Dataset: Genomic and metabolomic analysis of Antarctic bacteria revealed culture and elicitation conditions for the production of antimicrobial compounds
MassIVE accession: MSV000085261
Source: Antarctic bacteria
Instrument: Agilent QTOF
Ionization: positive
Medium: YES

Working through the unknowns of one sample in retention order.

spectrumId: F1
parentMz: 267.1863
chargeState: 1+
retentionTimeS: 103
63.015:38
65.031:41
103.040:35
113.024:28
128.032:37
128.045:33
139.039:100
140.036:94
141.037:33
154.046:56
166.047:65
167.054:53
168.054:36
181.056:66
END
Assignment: Tentative composition C18H23N2+. This scan alone may not settle the call. Much of the strong signal is not assigned to this ion.

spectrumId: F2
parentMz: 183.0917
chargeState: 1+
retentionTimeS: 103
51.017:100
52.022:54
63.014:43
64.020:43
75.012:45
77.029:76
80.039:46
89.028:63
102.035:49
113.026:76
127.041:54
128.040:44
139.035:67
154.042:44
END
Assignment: The ion is C12H11N2+. This scan alone may not settle the call. Much of the strong signal is not assigned to this ion.

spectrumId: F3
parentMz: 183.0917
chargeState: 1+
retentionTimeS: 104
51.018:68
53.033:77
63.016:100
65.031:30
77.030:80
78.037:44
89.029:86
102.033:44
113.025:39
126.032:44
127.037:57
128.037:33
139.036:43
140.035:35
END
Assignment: The ion is C12H11N2+. This scan alone may not settle the call. Much of the strong signal is not assigned to this ion.

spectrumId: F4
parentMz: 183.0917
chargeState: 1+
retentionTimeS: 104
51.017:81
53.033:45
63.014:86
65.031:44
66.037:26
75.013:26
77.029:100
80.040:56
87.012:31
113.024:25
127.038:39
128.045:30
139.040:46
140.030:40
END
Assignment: The ion is C12H11N2+. This scan alone may not settle the call. Much of the strong signal is not assigned to this ion.

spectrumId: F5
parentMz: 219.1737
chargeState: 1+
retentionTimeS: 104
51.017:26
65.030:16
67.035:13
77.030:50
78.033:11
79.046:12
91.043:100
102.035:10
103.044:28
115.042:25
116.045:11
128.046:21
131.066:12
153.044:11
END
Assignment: Tentative composition C15H23O+. This scan alone may not settle the call. Much of the strong signal is not assigned to this ion.

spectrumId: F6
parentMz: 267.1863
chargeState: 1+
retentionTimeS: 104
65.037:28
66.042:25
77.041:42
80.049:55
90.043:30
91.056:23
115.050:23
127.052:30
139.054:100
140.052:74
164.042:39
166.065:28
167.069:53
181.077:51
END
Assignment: The ion is C18H23N2+. This scan alone may not settle the call. Much of the strong signal is not assigned to this ion.

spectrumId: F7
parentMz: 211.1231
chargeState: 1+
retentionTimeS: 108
51.022:57 [C4H3+]
65.038:85 [C5H5+]
66.045:20
77.037:96 [C6H5+]
89.037:24 [C7H5+]
91.053:100 [C7H7+]
102.044:26
115.053:28 [C9H7+ (C5H8N2 lost)]
117.057:26
118.066:34 [C8H8N+ (C6H7N lost)]
139.053:63 [C11H7+ (C3H8N2 lost)]
140.051:44 [C10H6N+ (C4H9N lost)]
166.063:47 [C12H8N+ (C2H7N lost)]
167.074:55
END
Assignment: C14H15N2+; most likely C14H14N2 as [M+H]+. No structure assigned. Confidence 0.87.
Possible structures for C14H14N2 [M+H]+ (probability): N,N-diphenylaziridin-1-amine, c1ccc(N(c2ccccc2)N2CC2)cc1 0.07 | 2-ethenyl-1,1-diphenylhydrazine, C=CNN(c1ccccc1)c1ccccc1 0.05 | not listed 0.88

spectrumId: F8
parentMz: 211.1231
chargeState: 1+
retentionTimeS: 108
50.016:43
51.023:100 [C4H3+]
63.022:24 [C5H3+]
65.038:75 [C5H5+]
77.038:44 [C6H5+]
91.054:91 [C7H7+]
113.037:20 [C9H5+ (C5H10N2 lost)]
115.054:37 [C9H7+ (C5H8N2 lost)]
116.055:44
117.058:28
139.054:56 [C11H7+ (C3H8N2 lost)]
140.052:58
166.062:45
167.071:88
END
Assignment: C14H15N2+; most likely C14H14N2 as [M+H]+. No structure assigned. Confidence 0.86.
Possible structures for C14H14N2 [M+H]+ (probability): N,N-diphenylaziridin-1-amine, c1ccc(N(c2ccccc2)N2CC2)cc1 0.07 | 2-ethenyl-1,1-diphenylhydrazine, C=CNN(c1ccccc1)c1ccccc1 0.05 | not listed 0.88
